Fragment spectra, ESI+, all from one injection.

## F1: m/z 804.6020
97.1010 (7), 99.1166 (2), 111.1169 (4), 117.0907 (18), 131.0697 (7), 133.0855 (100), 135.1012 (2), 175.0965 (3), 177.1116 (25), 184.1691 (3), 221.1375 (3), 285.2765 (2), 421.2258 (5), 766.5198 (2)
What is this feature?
Tentatively CCCCCCCCCCCCCCOCCOCCOCCOCCOCCOCCOCCOCCOCCOCCOCCOCCOCCO or a related isomer (C40H82O14, [M+NH4]+). Likely class: Organooxygen compounds. Retention 1327 s.
Candidates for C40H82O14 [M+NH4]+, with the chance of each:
  CCCCCCCCCCCCCCOCCOCCOCCOCCOCCOCCOCCOCCOCCOCCOCCOCCOCCO: 50%
  something else: 50%
Assigned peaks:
  m/z 177.1116 C8H17O4+
  m/z 133.0855 C6H13O3+
  m/z 131.0697 C6H11O3+
  m/z 117.0907 C6H13O2+
  m/z 111.1169 C8H15+
  m/z 97.1010 C7H13+

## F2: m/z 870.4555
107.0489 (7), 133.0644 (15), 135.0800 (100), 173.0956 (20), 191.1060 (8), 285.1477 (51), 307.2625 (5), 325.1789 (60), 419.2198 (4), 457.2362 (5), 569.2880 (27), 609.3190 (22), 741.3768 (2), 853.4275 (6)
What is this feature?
Ion C54H64NO9+, likely [M+NH4]+ of C54H60O9; structure open. Likely class: Benzene and substituted derivatives. Retention 1315 s.
Candidates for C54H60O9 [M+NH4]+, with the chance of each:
  CC1(C)c2ccc(cc2)OCC(O)COc2ccc(cc2)C(C)(C)c2ccc(cc2)OCC(O)COc2ccc(cc2)C(C)(C)c2ccc(cc2)OCC(O)COc2ccc1cc2: 16%
  CC(C)(c1ccc(O)cc1)c1ccc(OCC(O)COc2ccc(C(C)(C)c3ccc(OCC(O)COc4ccc(C(C)(C)c5ccc(OCC6CO6)cc5)cc4)cc3)cc2)cc1 (in silico): 6%
  C=C(C)c1ccccc1OCC(O)COc1ccc(C(C)(C)c2ccc(OCC(O)COc3ccc(C(C)(C)c4ccc(OCC(O)COc5ccccc5)cc4)cc3)cc2)cc1 (in silico): 3%
  something else: 75%
Assigned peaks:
  m/z 853.4275 C54H61O9+ loss of NH3
  m/z 609.3190 C39H45O6+
  m/z 569.2880 C36H41O6+
  m/z 457.2362 C30H33O4+
  m/z 419.2198 C27H31O4+
  m/z 325.1789 C21H25O3+
  m/z 307.2625 C20H35O2+
  m/z 285.1477 C18H21O3+
  m/z 191.1060 C12H15O2+
  m/z 173.0956 C12H13O+
  m/z 135.0800 C9H11O+
  m/z 133.0644 C9H9O+
  m/z 107.0489 C7H7O+

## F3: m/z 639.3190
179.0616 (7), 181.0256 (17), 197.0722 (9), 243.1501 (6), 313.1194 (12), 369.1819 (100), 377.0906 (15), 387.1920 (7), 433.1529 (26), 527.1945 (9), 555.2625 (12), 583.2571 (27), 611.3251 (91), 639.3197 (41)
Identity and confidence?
Mass differences fit CO to 611.3251, C4H8 to 583.2571. Retention 1282 s.

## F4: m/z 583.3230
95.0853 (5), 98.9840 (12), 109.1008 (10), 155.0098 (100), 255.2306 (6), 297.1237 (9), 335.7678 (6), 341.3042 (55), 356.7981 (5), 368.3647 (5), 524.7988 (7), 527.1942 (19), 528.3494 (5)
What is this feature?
Probably LPI 18:0, C27H53O12P, as [M+H-H2O]+. Retention 1258 s.
Assigned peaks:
  m/z 341.3042 C21H41O3+
  m/z 297.1237 C15H22O4P+
  m/z 255.2306 C16H31O2+
  m/z 155.0098 C3H8O5P+
  m/z 109.1008 C8H13+
  m/z 98.9840 H4O4P+
  m/z 95.0853 C7H11+

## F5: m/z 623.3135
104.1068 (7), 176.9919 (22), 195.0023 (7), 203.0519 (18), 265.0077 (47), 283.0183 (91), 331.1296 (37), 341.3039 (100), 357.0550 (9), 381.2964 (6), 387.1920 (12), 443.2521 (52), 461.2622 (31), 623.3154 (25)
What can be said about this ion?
Probably LPI 18:0, C27H53O12P, as [M+Na]+. Retention 1249 s.
Assigned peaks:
  m/z 623.3154 C27H53NaO12P+ (precursor)
  m/z 461.2622 C21H43NaO7P+
  m/z 443.2521 C21H41NaO6P+
  m/z 387.1920 C17H33NaO6P+
  m/z 381.2964 C21H42NaO4+
  m/z 341.3039 C21H41O3+
  m/z 283.0183 C6H13NaO9P+
  m/z 265.0077 C6H11NaO8P+
  m/z 203.0519 C6H12NaO6+
  m/z 195.0023 C3H9NaO6P+
  m/z 176.9919 C3H7NaO5P+

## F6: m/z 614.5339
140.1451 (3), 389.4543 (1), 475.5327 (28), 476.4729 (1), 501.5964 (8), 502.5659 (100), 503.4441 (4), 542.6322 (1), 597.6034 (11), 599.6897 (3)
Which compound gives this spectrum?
Reads as inorganic or metal-containing ion. Retention 1278 s.

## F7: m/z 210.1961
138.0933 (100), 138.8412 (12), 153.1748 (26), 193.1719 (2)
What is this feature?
Composition C12H24N3+; not identified further. This scan alone may not settle the call. Much of the strong signal is not assigned to this ion. Retention 1258 s.

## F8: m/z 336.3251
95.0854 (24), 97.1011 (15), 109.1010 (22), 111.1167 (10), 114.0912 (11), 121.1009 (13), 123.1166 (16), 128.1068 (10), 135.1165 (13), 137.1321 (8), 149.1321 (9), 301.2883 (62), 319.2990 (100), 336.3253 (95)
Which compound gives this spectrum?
Composition C22H42NO+; not identified further. Retention 1287 s.
Assigned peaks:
  m/z 336.3253 C22H42NO+ (precursor)
  m/z 319.2990 C22H39O+ loss of NH3
  m/z 301.2883 C22H37+ loss of H2O + NH3
  m/z 149.1321 C11H17+
  m/z 137.1321 C10H17+
  m/z 135.1165 C10H15+
  m/z 128.1068 C7H14NO+
  m/z 123.1166 C9H15+
  m/z 121.1009 C9H13+
  m/z 114.0912 C6H12NO+
  m/z 111.1167 C8H15+
  m/z 109.1010 C8H13+
  m/z 97.1011 C7H13+
  m/z 95.0854 C7H11+

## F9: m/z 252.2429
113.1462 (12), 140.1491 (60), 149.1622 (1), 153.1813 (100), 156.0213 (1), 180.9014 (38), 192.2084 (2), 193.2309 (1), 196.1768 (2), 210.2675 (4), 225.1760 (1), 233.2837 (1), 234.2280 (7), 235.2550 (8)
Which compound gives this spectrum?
Composition C15H30N3+; not identified further. This scan alone may not settle the call. Much of the strong signal is not assigned to this ion. Retention 1293 s.

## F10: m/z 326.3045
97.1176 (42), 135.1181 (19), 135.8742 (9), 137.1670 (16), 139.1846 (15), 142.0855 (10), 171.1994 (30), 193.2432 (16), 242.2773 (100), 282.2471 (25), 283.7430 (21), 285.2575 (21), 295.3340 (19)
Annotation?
Best ion formula, uncertain: C20H40NO2+. Much of the strong signal is not assigned to this ion. Retention 1264 s.

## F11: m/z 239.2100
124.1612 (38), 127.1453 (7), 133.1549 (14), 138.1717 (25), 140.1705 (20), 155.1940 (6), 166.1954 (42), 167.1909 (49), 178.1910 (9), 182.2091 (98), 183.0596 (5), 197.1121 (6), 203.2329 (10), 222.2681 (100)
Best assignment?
Best ion formula, uncertain: C14H27N2O+. This scan alone may not settle the call. Much of the strong signal is not assigned to this ion. Retention 1272 s.

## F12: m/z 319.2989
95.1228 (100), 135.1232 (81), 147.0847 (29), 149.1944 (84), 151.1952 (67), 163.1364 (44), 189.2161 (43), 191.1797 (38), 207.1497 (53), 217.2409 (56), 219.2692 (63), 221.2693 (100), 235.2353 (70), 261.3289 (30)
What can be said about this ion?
Composition C22H39O+; not identified further. This scan alone may not settle the call. Much of the strong signal is not assigned to this ion. Retention 1294 s.

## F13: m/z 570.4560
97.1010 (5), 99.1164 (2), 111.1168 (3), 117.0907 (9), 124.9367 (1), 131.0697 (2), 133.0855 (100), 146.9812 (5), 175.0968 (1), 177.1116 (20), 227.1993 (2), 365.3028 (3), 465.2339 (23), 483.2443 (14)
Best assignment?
Ion C29H64NO9+, likely [M+NH4]+ of C29H60O9; structure open. Likely class: Organooxygen compounds. Retention 1285 s.
Candidates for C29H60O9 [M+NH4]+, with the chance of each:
  CCCCCCCCCCCCCOCCOCCOCCOCCOCCOCCOCCOCCO: 43%
  CCCCCCCCCCCC(C)OCCOCCOCCOCCOCCOCCOCCOCCO: 15%
  CC(C)CCCCCCCCCCOCCOCCOCCOCCOCCOCCOCCOCCO: 5%
  something else: 37%
Assigned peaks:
  m/z 177.1116 C8H17O4+
  m/z 133.0855 C6H13O3+
  m/z 117.0907 C6H13O2+
  m/z 97.1010 C7H13+

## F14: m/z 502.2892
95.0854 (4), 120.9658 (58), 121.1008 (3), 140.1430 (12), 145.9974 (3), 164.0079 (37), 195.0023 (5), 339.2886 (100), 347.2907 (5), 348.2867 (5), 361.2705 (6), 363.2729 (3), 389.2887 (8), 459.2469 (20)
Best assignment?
Ion C23H46NNaO7P+, likely [M+Na]+ of C23H46NO7P; structure open. Likely class: Glycerophospholipids. Retention 1238 s.
Assigned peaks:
  m/z 459.2469 C21H41NaO7P+ loss of C2H5N
  m/z 361.2705 C21H38NaO3+
  m/z 347.2907 C21H40NaO2+
  m/z 339.2886 C21H39O3+
  m/z 195.0023 C3H9NaO6P+
  m/z 164.0079 C2H8NNaO4P+
  m/z 140.1430 C9H18N+

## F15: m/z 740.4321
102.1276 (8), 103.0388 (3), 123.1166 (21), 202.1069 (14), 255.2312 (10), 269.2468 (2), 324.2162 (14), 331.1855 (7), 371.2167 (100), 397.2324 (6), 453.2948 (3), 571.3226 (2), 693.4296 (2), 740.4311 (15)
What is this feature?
Small ions: 123.1166 C9H15+, 102.1276 C6H16N+. Candidate ion formulas, none certain: C40H63NNaO10+ (score 0.21, explains 100%). Retention 1279 s.

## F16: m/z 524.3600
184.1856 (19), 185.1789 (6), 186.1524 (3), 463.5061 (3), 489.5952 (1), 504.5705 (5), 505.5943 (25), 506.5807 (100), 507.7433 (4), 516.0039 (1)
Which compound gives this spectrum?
Best ion formula, uncertain: C26H53NO7P+. What was isolated is the M+2 isotope of that ion. Retention 1260 s.

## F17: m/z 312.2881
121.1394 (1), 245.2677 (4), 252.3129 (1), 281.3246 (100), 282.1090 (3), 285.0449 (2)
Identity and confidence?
Best ion formula, uncertain: C19H38NO2+. Much of the strong signal is not assigned to this ion. Retention 1312 s.

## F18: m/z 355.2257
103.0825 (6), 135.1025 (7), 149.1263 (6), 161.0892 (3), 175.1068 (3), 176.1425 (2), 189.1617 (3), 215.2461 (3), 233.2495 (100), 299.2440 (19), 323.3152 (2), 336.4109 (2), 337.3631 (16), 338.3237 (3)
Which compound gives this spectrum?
Composition C23H31O3+; not identified further. This scan alone may not settle the call. Much of the strong signal is not assigned to this ion. Retention 1244 s.

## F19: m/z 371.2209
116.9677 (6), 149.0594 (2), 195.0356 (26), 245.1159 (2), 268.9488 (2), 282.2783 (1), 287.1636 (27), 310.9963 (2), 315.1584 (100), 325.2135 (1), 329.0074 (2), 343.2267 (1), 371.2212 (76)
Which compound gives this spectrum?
Best ion formula, uncertain: C23H31O4+. Retention 1297 s.
Assigned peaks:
  m/z 371.2212 C23H31O4+ (precursor)
  m/z 315.1584 C19H23O4+ loss of C4H8
  m/z 287.1636 C18H23O3+ loss of C5H8O

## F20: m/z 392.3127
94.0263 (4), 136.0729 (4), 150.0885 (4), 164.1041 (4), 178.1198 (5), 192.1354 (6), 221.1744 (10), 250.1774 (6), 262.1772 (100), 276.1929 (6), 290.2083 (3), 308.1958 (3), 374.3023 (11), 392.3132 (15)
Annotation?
Mass differences fit H2O to 374.3023. Candidate ion formulas, none certain: C22H43NNaO3+ (score 0.11, explains 96%). Retention 1302 s.

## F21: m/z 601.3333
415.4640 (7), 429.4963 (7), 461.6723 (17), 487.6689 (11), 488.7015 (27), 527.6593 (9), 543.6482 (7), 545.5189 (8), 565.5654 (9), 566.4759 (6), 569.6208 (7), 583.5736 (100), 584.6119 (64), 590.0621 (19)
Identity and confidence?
Composition C27H54O12P+; not identified further. This ion alone may not settle the call. Much of the strong signal is not assigned to this ion. Retention 1247 s.

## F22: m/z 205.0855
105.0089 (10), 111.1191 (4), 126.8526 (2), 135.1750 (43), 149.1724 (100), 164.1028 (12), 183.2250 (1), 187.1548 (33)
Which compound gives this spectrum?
Composition C12H13O3+; not identified further. This scan alone may not settle the call. Much of the strong signal is not assigned to this ion. Retention 1254 s.

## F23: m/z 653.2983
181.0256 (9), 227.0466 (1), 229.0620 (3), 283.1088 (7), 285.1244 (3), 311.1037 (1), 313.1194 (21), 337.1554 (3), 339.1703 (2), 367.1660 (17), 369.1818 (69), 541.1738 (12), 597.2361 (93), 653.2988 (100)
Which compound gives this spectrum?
Best ion formula, uncertain: C33H51O9P2+. Retention 1259 s.
Assigned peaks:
  m/z 653.2988 C33H51O9P2+ (precursor)
  m/z 597.2361 C29H43O9P2+ loss of C4H8
  m/z 541.1738 C25H35O9P2+
  m/z 369.1818 C19H30O5P+
  m/z 313.1194 C15H22O5P+
  m/z 283.1088 C14H20O4P+
  m/z 181.0256 C5H10O5P+

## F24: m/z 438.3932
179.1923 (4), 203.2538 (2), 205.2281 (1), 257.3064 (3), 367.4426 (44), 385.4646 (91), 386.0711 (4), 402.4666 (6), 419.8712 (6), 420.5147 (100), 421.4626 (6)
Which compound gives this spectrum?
Composition C27H52NO3+; not identified further. This scan alone may not settle the call. Much of the strong signal is not assigned to this ion. Retention 1258 s.

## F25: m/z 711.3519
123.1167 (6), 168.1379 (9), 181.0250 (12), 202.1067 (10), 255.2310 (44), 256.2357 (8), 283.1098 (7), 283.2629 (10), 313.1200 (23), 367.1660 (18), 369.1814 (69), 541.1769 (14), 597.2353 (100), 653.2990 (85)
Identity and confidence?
Small ions: 123.1167 C9H15+. Retention 1255 s.

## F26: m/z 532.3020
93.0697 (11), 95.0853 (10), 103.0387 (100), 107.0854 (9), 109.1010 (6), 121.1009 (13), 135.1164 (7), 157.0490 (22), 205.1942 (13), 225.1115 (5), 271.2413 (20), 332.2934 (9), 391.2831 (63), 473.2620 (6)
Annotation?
Best ion formula, uncertain: C26H47NO8P+. Likely class: Glycerophospholipids. Retention 1274 s.
Assigned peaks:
  m/z 391.2831 C24H39O4+
  m/z 332.2934 C22H38NO+
  m/z 271.2413 C20H31+
  m/z 225.1115 C12H17O4+
  m/z 205.1942 C15H25+
  m/z 157.0490 C7H9O4+
  m/z 135.1164 C10H15+
  m/z 121.1009 C9H13+
  m/z 109.1010 C8H13+
  m/z 107.0854 C8H11+
  m/z 103.0387 C4H7O3+
  m/z 95.0853 C7H11+
  m/z 93.0697 C7H9+

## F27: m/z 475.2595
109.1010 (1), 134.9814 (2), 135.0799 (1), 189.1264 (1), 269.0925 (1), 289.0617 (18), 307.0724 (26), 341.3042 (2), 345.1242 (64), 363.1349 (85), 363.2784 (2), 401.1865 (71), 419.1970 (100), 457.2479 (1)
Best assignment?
Mass differences fit C4H8 to 419.1970. Candidate ion formulas, none certain: C27H40O5P+ (score 0.45, explains 93%); C26H39N2O4S+ (score 0.10, explains 93%); C29H35N2O4+ (score 0.09, explains 93%). Retention 1325 s.

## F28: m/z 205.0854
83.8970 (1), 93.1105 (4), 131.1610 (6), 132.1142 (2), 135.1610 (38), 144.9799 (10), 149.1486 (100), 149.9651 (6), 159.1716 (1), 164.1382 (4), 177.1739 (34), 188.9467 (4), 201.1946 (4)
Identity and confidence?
Composition C12H13O3+; not identified further. This scan alone may not settle the call. Much of the strong signal is not assigned to this ion. Retention 1316 s.

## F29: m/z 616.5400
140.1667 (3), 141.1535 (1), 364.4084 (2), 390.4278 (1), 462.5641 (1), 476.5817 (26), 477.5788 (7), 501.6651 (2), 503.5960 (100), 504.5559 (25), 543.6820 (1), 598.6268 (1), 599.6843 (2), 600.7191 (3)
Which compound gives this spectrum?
Reads as inorganic or metal-containing ion. Retention 1263 s.

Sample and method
Species: Homo sapiens
MS platform: LTQ Orbitrap Velos
Study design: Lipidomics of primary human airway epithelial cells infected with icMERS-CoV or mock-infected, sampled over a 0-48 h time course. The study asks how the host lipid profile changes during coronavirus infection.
Run details: treatment: icMERS-CoV infection; method: lipidomics LC-MS/MS positive mode, HSS T3 column, LTQ Orbitrap Velos; material: primary human airway epithelial cells; time: 36 h
Study: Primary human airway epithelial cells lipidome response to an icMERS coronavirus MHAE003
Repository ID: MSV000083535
